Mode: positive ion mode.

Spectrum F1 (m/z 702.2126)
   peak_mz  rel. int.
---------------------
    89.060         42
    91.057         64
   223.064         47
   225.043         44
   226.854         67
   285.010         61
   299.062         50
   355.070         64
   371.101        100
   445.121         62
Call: Low-mass fragments fit 89.060 C4H9O2+. Often a marker: 89.060 (polyethylene glycol unit); isomers are possible. No formula scored well. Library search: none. CE 30.

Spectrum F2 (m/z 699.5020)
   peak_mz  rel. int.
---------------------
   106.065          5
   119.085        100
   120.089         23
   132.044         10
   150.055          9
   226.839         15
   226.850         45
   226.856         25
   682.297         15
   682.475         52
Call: Neutral losses: NH3 to 682.475. Ion formula probably C42H68NO7+. What was isolated is the M+1 isotope of that ion. CE 30.

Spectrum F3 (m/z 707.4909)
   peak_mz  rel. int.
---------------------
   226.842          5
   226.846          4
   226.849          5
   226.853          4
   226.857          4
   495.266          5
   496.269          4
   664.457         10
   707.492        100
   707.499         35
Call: No formula scored well. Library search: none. CE 30.

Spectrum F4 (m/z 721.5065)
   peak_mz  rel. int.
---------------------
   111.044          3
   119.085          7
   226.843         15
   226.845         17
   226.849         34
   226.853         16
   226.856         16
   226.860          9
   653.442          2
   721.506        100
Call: Low-mass fragments fit 119.085 C9H11+, 111.044 C6H7O2+. No formula scored well. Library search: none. CE 30.

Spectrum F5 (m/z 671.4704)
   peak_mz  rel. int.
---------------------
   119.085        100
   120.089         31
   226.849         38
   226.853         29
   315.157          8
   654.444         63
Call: Neutral losses: NH3 to 654.444. Ion formula probably C40H64NO7+. What was isolated is the M+1 isotope of that ion. CE 30.

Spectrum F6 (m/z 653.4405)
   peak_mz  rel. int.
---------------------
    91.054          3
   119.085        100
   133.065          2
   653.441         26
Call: Ion formula probably C40H61O7+. Another ion of the same compound would help confirm this. Estimated probability 0.75. CE 30.

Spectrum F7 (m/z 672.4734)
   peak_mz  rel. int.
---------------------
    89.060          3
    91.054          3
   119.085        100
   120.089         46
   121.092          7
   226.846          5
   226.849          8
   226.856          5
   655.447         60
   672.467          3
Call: Neutral losses: NH3 to 655.447. Ion formula probably C40H64NO7+. What was isolated is the M+2 isotope of that ion. CE 30.

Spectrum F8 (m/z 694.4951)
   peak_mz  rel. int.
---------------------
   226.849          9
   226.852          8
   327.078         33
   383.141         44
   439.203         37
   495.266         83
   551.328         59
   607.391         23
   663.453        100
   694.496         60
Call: Neutral losses: CH5N to 663.453. Ranked ion formulas (unconfirmed): C43H69NO4P+, score 0.11. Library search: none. CE 30.

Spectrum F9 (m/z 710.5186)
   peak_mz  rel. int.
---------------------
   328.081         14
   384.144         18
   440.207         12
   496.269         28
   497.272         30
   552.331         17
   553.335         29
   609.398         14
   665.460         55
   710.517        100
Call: Neutral losses: C2H7N to 665.460. No formula scored well. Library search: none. CE 30.

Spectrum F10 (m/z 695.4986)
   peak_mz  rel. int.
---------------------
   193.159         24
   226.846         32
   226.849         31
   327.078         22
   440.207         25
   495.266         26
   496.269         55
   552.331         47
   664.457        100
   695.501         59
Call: Neutral losses: CH5N to 664.457. No formula scored well. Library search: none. CE 30.

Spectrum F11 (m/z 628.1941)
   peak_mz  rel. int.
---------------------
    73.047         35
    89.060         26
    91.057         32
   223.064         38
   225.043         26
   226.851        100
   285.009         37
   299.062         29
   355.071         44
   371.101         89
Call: Low-mass fragments fit 89.060 C4H9O2+. Often a marker: 89.060 (polyethylene glycol unit); isomers are possible. No formula scored well. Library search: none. CE 30.

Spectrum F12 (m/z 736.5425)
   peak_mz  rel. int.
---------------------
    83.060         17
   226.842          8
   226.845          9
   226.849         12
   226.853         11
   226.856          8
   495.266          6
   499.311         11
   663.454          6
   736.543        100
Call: Low-mass fragments fit 83.060 C4H7N2+. No formula scored well. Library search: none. CE 30.

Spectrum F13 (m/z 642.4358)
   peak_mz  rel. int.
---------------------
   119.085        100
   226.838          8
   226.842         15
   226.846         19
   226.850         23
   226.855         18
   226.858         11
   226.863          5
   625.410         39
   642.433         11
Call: Neutral losses: NH3 to 625.410. Ranked ion formulas (unconfirmed): C38H60NO7+, score 0.86. The first would be C38H56O7 as [M+NH4]+. Assuming C38H60NO7+: fragments: 625.410 C38H57O7+, 119.085 C9H11+. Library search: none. CE 30.

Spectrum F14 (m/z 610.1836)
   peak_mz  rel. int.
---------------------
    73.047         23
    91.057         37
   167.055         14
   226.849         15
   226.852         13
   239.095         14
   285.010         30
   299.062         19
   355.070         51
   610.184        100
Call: No formula scored well. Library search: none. CE 30.

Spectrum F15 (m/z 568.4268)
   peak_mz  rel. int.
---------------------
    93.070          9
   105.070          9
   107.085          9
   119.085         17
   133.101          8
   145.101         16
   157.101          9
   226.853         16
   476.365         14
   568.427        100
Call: Low-mass fragments fit 157.101 C12H13+, 145.101 C11H13+, 119.085 C9H11+. No formula scored well. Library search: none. CE 30.

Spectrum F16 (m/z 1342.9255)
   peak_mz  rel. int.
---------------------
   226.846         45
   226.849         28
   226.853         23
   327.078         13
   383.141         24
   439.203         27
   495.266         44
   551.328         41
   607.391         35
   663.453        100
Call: The ion is C84H130NO8P2+. Another ion of the same compound would help confirm this. Much of the strong signal is not assigned to this ion. CE 30.

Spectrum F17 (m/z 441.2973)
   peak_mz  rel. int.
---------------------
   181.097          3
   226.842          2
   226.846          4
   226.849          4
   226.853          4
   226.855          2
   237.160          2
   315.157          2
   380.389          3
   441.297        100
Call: The ion is C26H42NaO4+. Another ion of the same compound would help confirm this. CE 30.

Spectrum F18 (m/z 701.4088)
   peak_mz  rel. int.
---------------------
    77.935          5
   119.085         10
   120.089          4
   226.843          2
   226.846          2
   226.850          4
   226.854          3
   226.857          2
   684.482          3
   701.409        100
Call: The ion is C42H63KO4P+. Another ion of the same compound would help confirm this. CE 30.

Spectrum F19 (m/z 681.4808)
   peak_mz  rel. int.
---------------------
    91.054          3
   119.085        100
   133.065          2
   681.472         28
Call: Low-mass fragments fit 119.085 C9H11+. Ranked ion formulas (unconfirmed): C39H66N2NaO6+, score 0.08. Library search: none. CE 30.

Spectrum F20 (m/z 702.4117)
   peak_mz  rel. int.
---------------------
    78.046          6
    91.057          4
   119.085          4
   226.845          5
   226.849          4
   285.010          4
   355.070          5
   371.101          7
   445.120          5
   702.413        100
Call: Low-mass fragments fit 119.085 C9H11+. No formula scored well. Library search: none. CE 30.

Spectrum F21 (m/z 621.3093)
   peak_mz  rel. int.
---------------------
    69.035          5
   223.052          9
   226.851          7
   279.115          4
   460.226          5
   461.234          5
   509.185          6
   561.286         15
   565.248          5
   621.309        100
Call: Neutral losses: C4H8 to 565.248. Ion formula probably C33H51O7P2+. The call may need more than this one scan. CE 30.

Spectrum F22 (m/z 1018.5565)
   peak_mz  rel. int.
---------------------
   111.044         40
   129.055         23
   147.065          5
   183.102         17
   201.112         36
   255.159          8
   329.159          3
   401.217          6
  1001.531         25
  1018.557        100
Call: Neutral losses: NH3 to 1001.531. Peaks explained: 201.112 C10H17O4+, 111.044 C6H7O2+. C50H84NO20+; most likely C50H80O20 as [M+NH4]+. No structure assigned. Estimated probability 0.83. CE 30.
Structure candidates for C50H80O20 [M+NH4]+, most likely first: O=C1CCCCC(=O)OCCCCOC(=O)CCCCC(=O)OCCCCOC(=O)CCCCC(=O)OCCCCOC(=O)CCCCC(=O)OCCCCOC(=O)CCCCC(=O)OCCCCO1 0.25; something else 0.75

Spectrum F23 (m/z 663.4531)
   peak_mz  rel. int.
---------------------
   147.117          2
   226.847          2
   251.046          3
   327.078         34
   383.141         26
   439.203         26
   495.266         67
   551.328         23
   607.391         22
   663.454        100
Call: Neutral losses: C4H8 to 607.391. Ranked ion formulas (unconfirmed): C42H64O4P+, score 0.73. The first would be C42H63O4P as [M+H]+. Assuming C42H64O4P+: assigned ions: 495.266 C30H40O4P+, 439.203 C26H32O4P+, 327.078 C18H16O4P+. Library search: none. CE 30.

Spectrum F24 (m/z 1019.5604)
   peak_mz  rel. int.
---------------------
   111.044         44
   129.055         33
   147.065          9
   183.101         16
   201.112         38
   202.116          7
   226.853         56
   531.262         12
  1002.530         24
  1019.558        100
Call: C50H84NO20+; most likely C50H80O20 as [M+NH4]+. No structure assigned. What was isolated is the M+1 isotope of that ion. Estimated probability 0.80. CE 30.

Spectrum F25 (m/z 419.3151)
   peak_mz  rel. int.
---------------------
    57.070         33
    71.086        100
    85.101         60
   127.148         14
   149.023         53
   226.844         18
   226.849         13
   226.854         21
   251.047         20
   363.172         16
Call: Peaks explained: 149.023 C8H5O3+, 127.148 C9H19+, 85.101 C6H13+, 71.086 C5H11+, 57.070 C4H9+. C26H43O4+; most likely C26H42O4 as [M+H]+. No structure assigned. Class: Benzene and substituted derivatives. Estimated probability 0.93. CE 30.
Structure candidates for C26H42O4 [M+H]+, most likely first: Diisononyl phthalate, CC(C)CCCCCCOC(=O)c1ccccc1C(=O)OCCCCCCC(C)C 0.30; Bis(3,5,5-trimethylhexyl) phthalate, CC(CCOC(=O)c1ccccc1C(=O)OCCC(C)CC(C)(C)C)CC(C)(C)C 0.08; Maxacalcitol, C=C1C(=CC=C2CCCC3(C)C2CCC3C(C)OCCC(C)(C)O)CC(O)CC1O 0.06; bis(2,4-dimethylheptyl) benzene-1,2-dicarboxylate, CCCC(C)CC(C)COC(=O)c1ccccc1C(=O)OCC(C)CC(C)CCC 0.04; CC(C)CCCCCCCOC(=O)c1ccccc1C(=O)OCCCCCC(C)C 0.03; something else 0.49

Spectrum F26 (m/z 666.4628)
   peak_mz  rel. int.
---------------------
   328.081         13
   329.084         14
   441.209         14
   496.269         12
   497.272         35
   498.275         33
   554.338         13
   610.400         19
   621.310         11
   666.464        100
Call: Neutral losses: C4H8 to 610.400. No formula scored well. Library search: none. CE 30.

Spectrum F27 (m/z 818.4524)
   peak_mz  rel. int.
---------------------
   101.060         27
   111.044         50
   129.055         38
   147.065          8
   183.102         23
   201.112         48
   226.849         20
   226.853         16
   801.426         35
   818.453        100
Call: Neutral losses: NH3 to 801.426. Assigned ions: 201.112 C10H17O4+, 111.044 C6H7O2+. [M+NH4]+ of C40H64O16; best candidate, uncertain: O=C1CCCCC(=O)OCCCCOC(=O)CCCCC(=O)OCCCCOC(=O)CCCCC(=O)OCCCCOC(=O)CCCCC(=O)OCCCCO1. Estimated probability 0.57. CE 30.
Structure candidates for C40H64O16 [M+NH4]+, most likely first: O=C1CCCCC(=O)OCCCCOC(=O)CCCCC(=O)OCCCCOC(=O)CCCCC(=O)OCCCCOC(=O)CCCCC(=O)OCCCCO1 0.57; something else 0.43

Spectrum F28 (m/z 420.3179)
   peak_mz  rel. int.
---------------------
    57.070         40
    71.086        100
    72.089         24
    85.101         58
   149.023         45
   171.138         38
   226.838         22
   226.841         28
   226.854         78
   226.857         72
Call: The ion is C26H43O4+. What was isolated is the M+1 isotope of that ion. CE 30.

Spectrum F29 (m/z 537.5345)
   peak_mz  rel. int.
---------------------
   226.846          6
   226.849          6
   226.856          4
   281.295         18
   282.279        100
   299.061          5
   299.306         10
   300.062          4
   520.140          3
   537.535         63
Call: Ranked ion formulas (unconfirmed): C34H69N2O2+, score 0.28. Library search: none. CE 30.

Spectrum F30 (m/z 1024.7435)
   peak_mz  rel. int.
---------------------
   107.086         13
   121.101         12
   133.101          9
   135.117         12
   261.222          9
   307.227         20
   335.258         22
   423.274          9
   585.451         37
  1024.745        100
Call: Low-mass fragments fit 135.117 C10H15+, 121.101 C9H13+, 107.086 C8H11+. No formula scored well. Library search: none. CE 30.
